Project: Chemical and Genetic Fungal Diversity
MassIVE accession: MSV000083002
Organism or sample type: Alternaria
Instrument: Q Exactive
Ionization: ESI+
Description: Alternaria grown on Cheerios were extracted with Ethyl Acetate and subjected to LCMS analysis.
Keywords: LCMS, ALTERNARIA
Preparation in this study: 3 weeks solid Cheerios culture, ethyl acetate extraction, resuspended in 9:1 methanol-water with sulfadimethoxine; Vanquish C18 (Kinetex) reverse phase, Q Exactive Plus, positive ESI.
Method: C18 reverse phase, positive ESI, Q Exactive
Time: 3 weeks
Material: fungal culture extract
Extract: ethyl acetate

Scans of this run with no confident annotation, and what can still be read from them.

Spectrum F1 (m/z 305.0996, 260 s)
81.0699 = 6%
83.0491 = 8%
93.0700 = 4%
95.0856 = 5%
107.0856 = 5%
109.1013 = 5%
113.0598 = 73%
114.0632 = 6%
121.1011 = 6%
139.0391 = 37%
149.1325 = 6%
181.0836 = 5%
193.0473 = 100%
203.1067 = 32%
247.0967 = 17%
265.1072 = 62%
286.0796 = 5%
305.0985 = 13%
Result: Ion C14H18NaO6+, likely [M+Na]+ of C14H18O6; structure open.
Assigned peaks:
305.0985: precursor
265.1072: C14H17O5+ (loss of HNaO)
247.0967: C14H15O4+ (loss of H3NaO2)
203.1067: C13H15O2+ (loss of CH3NaO4)
193.0473: C8H10NaO4+ (loss of C6H8O2)
181.0836: C8H14NaO3+ (loss of C6H4O3)
149.1325: C11H17+ (loss of C3HNaO6)
139.0391: C7H7O3+ (loss of C7H11NaO3)
121.1011: C9H13+ (loss of C5H5NaO6)
113.0598: C6H9O2+ (loss of C8H9NaO4)
109.1013: C8H13+ (loss of C6H5NaO6)
107.0856: C8H11+ (loss of C6H7NaO6)
95.0856: C7H11+
93.0700: C7H9+
83.0491: C5H7O+
81.0699: C6H9+
Ranked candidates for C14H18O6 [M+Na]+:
37% CC1CC=CC(=O)OC(C)CC(O)C(=O)C=CC(=O)O1
14% CC1CC(=O)C(=O)CCC(=O)OC(C)CC=CC(=O)O1
49% other

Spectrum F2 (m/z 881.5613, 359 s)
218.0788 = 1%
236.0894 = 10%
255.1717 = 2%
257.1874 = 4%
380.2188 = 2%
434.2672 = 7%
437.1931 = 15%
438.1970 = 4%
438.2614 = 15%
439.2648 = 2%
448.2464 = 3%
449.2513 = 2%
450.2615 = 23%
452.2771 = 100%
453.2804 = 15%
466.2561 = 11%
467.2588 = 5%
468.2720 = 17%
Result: Tentatively Antibiotic PF 1052, CCC(C)C1C(=O)C(=C(O)C2C3C(C)CC(C)CC3C=CC2C2(C)OC2C)C(=O)N1C or a related isomer (C26H39NO4, [2M+Na]+). Another ion of the same compound would help confirm this.
Assigned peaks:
468.2720: C26H39NNaO5+
467.2588: C32H35O3+
466.2561: C26H37NNaO5+
452.2771: C26H39NNaO4+
450.2615: C26H37NNaO4+
438.2614: C25H37NNaO4+
434.2672: C26H37NNaO3+
257.1874: C16H26NaO+
236.0894: C10H15NNaO4+

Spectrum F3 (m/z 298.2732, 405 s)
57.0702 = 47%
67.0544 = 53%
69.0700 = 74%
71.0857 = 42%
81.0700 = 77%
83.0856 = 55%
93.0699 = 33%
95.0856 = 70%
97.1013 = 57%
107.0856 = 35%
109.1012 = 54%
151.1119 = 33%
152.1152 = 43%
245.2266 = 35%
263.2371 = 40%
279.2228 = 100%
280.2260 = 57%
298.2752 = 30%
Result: Tentative composition C18H36NO2+.
Assigned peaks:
298.2752: precursor
263.2371: C18H31O+ (loss of H2O + NH3)
245.2266: C18H29+ (loss of 2 H2O + NH3)
151.1119: C10H15O+ (loss of C8H21NO)
109.1012: C8H13+ (loss of C10H23NO2)
107.0856: C8H11+ (loss of C10H25NO2)
97.1013: C7H13+
95.0856: C7H11+
93.0699: C7H9+
83.0856: C6H11+
81.0700: C6H9+
71.0857: C5H11+
69.0700: C5H9+
67.0544: C5H7+
57.0702: C4H9+

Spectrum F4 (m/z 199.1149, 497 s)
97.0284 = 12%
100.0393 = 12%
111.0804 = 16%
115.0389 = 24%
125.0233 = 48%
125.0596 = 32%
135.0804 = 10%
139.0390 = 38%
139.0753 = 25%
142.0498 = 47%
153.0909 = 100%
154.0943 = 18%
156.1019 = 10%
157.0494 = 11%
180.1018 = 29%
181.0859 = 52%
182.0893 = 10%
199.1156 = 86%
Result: Fragments with one fitting formula: 111.0804 C7H11O+.

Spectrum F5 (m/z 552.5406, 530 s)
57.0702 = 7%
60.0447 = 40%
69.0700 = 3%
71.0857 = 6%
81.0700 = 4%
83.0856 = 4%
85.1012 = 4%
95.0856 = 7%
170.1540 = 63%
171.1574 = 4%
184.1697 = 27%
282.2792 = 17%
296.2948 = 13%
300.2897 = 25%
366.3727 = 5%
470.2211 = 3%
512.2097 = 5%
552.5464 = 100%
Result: Fragments with one fitting formula: 170.1540 C10H20NO+, 95.0856 C7H11+, 85.1012 C6H13+, 83.0856 C6H11+, 81.0700 C6H9+, 71.0857 C5H11+, 69.0700 C5H9+, 60.0447 C2H6NO+, 57.0702 C4H9+.

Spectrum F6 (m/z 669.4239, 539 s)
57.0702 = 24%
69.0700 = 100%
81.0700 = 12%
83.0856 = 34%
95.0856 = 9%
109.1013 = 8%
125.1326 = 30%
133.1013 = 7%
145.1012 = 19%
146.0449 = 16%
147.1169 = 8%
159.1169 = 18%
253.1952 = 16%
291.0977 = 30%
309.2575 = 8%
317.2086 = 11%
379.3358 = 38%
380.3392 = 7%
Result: Fragments with one fitting formula: 159.1169 C12H15+, 147.1169 C11H15+, 146.0449 C5H8NO4+, 145.1012 C11H13+, 133.1013 C10H13+, 125.1326 C9H17+, 109.1013 C8H13+, 95.0856 C7H11+, 83.0856 C6H11+, 81.0700 C6H9+, 69.0700 C5H9+, 57.0702 C4H9+. Ranked ion formulas (unconfirmed): C35H62N2O8P+ 0.11.

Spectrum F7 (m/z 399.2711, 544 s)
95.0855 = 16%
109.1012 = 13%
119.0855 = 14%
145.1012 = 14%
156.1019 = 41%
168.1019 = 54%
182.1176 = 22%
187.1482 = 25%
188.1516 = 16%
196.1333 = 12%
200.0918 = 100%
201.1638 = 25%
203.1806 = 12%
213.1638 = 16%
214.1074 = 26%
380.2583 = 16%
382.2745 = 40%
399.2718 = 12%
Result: Fragments with one fitting formula: 156.1019 C8H14NO2+, 145.1012 C11H13+, 119.0855 C9H11+, 109.1012 C8H13+, 95.0855 C7H11+.

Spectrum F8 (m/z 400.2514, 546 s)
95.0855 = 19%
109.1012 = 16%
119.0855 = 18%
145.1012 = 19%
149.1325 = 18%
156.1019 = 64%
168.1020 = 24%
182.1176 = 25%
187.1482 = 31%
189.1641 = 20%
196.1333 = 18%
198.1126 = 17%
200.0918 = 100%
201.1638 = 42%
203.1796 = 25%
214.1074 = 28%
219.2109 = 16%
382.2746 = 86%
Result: Fragments with one fitting formula: 156.1019 C8H14NO2+, 149.1325 C11H17+, 145.1012 C11H13+, 119.0855 C9H11+, 109.1012 C8H13+, 95.0855 C7H11+.

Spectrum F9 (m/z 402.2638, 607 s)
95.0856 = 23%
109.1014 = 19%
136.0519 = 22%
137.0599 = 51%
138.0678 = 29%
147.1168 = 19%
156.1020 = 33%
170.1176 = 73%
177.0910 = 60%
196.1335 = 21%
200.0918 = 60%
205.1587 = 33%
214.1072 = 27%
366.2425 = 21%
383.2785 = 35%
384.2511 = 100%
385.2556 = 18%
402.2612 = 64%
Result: Mass differences fit 2 H2O to 366.2425. Fragments with one fitting formula: 170.1176 C9H16NO2+, 156.1020 C8H14NO2+, 147.1168 C11H15+, 137.0599 C8H9O2+, 109.1014 C8H13+, 95.0856 C7H11+.

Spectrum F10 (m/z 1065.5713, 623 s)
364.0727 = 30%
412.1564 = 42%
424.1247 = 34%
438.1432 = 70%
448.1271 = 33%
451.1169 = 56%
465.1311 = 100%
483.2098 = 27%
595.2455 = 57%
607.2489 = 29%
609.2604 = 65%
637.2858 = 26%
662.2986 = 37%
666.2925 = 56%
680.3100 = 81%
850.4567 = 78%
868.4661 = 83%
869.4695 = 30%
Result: Tentative composition C50H81N8O17+.
Assigned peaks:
868.4661: C40H66N7O14+ (loss of C10H15NO3)
680.3100: C26H46N7O14+
448.1271: C10H22N7O13+
438.1432: C9H24N7O13+
Ranked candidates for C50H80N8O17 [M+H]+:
30% Pneumocandin B0, CCC(C)CC(C)CCCCCCCCC(=O)NC1CC(O)C(O)NC(=O)C2C(O)CCN2C(=O)C(C(O)CC(N)=O)NC(=O)C(C(O)C(O)c2ccc(O)cc2)NC(=O)C2CC(O)CN2C(=O)C(C(C)O)NC1=O
3% CCC(C)CC(C)CCCCCCCCC(=O)NC1CC(O)C(O)NC(=O)C2CC(O)CN2C(=O)C(C(O)CC(N)=O)NC(=O)C(C(O)C(O)c2ccc(O)cc2)NC(=O)C2CC(O)CN2C(=O)C(C(C)O)NC1=O
67% other

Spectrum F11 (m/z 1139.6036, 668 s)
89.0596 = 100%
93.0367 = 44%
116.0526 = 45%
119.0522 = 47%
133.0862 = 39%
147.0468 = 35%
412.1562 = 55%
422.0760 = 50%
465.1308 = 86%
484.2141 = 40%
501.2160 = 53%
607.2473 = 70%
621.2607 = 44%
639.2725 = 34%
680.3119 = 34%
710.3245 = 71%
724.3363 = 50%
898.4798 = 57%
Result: Fragments with one fitting formula: 133.0862 C6H13O3+, 89.0596 C4H9O2+.
